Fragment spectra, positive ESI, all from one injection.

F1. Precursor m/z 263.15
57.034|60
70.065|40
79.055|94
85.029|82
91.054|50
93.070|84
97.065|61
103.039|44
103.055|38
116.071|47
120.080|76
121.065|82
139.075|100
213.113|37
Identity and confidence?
By mass alone: 120.080 C8H10N+, 116.071 C5H10NO2+, 103.039 C4H7O3+, 97.065 C6H9O+, 85.029 C4H5O2+, 70.065 C4H8N+, 57.034 C3H5O+. Commonly read as 120.080 (phenylalanine immonium), 70.065 (proline immonium), though other structures fit. Observed at 4.4 min.

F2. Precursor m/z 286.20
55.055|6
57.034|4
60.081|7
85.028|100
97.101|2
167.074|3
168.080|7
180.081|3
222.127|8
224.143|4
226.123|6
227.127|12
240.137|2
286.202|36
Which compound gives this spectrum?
By mass alone: 85.028 C4H5O2+, 60.081 C3H10N+, 55.055 C4H7+. Commonly read as 85.028 (the acylcarnitine marker), though other structures fit. Observed at 4.3 min.

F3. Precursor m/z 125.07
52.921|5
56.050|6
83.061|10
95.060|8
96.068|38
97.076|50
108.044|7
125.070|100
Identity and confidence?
By mass alone: 108.044 C6H6NO+, 97.076 C5H9N2+, 95.060 C5H7N2+, 83.061 C4H7N2+, 56.050 C3H6N+. Observed at 6.2 min.

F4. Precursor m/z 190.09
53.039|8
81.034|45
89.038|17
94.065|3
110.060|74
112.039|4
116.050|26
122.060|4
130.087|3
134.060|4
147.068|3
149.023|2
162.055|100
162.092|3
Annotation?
By mass alone: 53.039 C4H5+. Observed at 6.1 min.

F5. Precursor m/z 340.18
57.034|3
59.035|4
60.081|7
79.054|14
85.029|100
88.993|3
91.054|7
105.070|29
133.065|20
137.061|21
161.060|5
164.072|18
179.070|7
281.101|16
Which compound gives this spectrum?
By mass alone: 105.070 C8H9+, 91.054 C7H7+, 85.029 C4H5O2+, 79.054 C6H7+, 60.081 C3H10N+. Commonly read as 85.029 (the acylcarnitine marker), though other structures fit. Observed at 5.2 min.

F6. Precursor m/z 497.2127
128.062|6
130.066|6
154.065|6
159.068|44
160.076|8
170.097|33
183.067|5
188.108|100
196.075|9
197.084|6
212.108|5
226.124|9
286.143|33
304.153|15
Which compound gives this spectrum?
By mass alone: 170.097 C12H12N+, 130.066 C9H8N+. Observed at 4.7 min.

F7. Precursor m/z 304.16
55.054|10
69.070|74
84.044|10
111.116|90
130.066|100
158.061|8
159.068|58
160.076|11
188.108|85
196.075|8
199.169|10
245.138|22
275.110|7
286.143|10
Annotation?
By mass alone: 84.044 C4H6NO+, 69.070 C5H9+, 55.054 C4H7+. Observed at 6.3 min.

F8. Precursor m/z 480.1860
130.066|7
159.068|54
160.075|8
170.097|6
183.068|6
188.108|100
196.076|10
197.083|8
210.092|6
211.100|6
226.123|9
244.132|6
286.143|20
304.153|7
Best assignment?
By mass alone: 170.097 C12H12N+, 130.066 C9H8N+. Observed at 4.9 min.

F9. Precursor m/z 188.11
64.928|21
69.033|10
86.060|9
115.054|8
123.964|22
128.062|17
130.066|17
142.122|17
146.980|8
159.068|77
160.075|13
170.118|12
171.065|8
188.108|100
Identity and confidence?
By mass alone: 86.060 C4H8NO+, 69.033 C4H5O+. Observed at 4.5 min.

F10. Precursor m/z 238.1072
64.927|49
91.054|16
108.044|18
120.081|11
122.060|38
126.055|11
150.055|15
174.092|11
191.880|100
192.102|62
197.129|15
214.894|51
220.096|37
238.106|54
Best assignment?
By mass alone: 150.055 C8H8NO2+, 126.055 C6H8NO2+, 122.060 C7H8NO+, 108.044 C6H6NO+, 91.054 C7H7+. Commonly read as 91.054 (benzyl or tropylium), though other structures fit. Observed at 4.5 min.

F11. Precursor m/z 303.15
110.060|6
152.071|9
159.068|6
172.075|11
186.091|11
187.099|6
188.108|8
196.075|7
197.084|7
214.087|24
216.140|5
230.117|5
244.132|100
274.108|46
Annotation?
By mass alone: 152.071 C8H10NO2+, 110.060 C6H8NO+. Observed at 6.2 min.

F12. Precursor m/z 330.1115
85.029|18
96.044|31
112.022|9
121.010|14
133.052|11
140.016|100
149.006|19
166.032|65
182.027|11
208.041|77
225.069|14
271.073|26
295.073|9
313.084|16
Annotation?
By mass alone: 96.044 C5H6NO+, 85.029 C4H5O2+. Observed at 5.1 min.

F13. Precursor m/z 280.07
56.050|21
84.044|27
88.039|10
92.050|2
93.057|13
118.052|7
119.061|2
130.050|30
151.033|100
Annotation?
By mass alone: 130.050 C5H8NO3+, 88.039 C3H6NO2+, 84.044 C4H6NO+, 56.050 C3H6N+. Commonly read as 84.044 (glutamate or glutamine fragment), though other structures fit. Observed at 4.3 min.

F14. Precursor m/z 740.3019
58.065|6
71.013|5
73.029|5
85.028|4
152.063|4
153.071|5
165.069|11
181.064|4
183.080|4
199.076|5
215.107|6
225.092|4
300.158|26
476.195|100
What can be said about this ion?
By mass alone: 73.029 C3H5O2+, 58.065 C3H8N+. Observed at 4.4 min.

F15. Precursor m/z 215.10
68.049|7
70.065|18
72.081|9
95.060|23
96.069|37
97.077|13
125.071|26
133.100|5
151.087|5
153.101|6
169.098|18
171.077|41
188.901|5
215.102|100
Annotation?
By mass alone: 72.081 C4H10N+, 70.065 C4H8N+. Commonly read as 70.065 (proline immonium), though other structures fit. Observed at 5.5 min.

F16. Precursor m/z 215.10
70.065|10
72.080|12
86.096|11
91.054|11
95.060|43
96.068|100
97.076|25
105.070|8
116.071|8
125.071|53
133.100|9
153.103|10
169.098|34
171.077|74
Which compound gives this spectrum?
By mass alone: 171.077 C7H11N2O3+, 116.071 C5H10NO2+, 86.096 C5H12N+, 72.080 C4H10N+, 70.065 C4H8N+. Observed at 5.1 min.

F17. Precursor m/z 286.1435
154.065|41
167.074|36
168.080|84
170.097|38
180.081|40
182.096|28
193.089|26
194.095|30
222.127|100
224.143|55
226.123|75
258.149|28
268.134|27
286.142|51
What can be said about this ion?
By mass alone: 170.097 C12H12N+. Observed at 4.3 min.

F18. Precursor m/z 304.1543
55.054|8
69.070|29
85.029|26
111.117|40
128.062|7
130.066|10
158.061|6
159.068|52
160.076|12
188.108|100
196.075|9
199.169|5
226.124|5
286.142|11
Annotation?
By mass alone: 111.117 C8H15+, 85.029 C4H5O2+, 69.070 C5H9+, 55.054 C4H7+. Observed at 4.7 min.

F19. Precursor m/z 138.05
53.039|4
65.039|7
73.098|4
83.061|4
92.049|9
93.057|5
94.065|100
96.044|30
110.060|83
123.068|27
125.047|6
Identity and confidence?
By mass alone: 65.039 C5H5+. Observed at 4.8 min.

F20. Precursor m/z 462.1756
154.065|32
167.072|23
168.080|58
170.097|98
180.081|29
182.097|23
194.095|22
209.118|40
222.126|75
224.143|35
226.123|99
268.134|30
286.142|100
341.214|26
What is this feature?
By mass alone: 170.097 C12H12N+. Observed at 4.3 min.

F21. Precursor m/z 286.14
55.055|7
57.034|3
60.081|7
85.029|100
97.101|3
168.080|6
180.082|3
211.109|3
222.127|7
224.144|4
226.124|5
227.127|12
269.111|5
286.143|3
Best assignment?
By mass alone: 85.029 C4H5O2+, 60.081 C3H10N+, 55.055 C4H7+. Commonly read as 85.029 (the acylcarnitine marker), though other structures fit. Observed at 4.6 min.

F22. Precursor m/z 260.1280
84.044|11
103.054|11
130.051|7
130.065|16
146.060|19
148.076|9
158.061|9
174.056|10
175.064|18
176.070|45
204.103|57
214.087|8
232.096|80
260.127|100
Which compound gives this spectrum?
By mass alone: 130.065 C9H8N+, 103.054 C8H7+, 84.044 C4H6NO+. Commonly read as 130.065 (indole methylene), though other structures fit. Observed at 4.2 min.

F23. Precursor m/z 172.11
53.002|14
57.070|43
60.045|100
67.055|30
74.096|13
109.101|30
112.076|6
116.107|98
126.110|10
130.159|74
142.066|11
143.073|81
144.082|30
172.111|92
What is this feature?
By mass alone: 112.076 C6H10NO+, 109.101 C8H13+, 67.055 C5H7+, 60.045 C2H6NO+, 57.070 C4H9+. Observed at 4.2 min.

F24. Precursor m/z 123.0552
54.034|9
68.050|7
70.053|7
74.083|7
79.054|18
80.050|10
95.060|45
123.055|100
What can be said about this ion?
By mass alone: 95.060 C5H7N2+, 80.050 C5H6N+, 79.054 C6H7+, 68.050 C4H6N+, 54.034 C3H4N+. Observed at 5.9 min.

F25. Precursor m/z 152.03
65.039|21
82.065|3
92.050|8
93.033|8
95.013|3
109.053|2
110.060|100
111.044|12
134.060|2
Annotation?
By mass alone: 93.033 C6H5O+. Observed at 5.1 min.

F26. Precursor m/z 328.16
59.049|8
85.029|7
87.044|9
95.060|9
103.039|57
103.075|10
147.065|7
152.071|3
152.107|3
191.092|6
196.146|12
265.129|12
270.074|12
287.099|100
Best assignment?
By mass alone: 147.065 C6H11O4+, 103.075 C5H11O2+, 103.039 C4H7O3+, 95.060 C5H7N2+, 87.044 C4H7O2+, 85.029 C4H5O2+, 59.049 C3H7O+. Observed at 5.3 min.

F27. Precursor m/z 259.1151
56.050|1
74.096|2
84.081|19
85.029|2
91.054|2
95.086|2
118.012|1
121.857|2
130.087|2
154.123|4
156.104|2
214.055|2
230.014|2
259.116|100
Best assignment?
By mass alone: 154.123 C9H16NO+, 130.087 C6H12NO2+, 95.086 C7H11+, 91.054 C7H7+, 84.081 C5H10N+, 74.096 C4H12N+, 56.050 C3H6N+. Commonly read as 84.081 (lysine or pipecolate immonium), though other structures fit. Observed at 5.1 min.

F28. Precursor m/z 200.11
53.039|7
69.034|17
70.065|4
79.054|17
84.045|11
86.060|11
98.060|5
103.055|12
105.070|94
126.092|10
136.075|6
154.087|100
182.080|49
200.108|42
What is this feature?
By mass alone: 126.092 C7H12NO+, 98.060 C5H8NO+, 86.060 C4H8NO+, 84.045 C4H6NO+, 79.054 C6H7+, 69.034 C4H5O+, 53.039 C4H5+. Observed at 4.7 min.

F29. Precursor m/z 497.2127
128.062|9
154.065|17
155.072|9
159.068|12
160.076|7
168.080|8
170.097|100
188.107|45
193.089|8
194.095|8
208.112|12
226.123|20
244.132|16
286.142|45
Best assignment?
By mass alone: 170.097 C12H12N+. Observed at 4.1 min.

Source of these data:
Organism or sample type: Homo sapiens
Acquired on: Q Exactive
Sample: clinical group: resistant hypertension patients; smoking: NonSmoker; material: urine; method: pHILIC, Q Exactive, positive mode MS/MS; extract: chloroform/methanol/water (1:3:1)
Title: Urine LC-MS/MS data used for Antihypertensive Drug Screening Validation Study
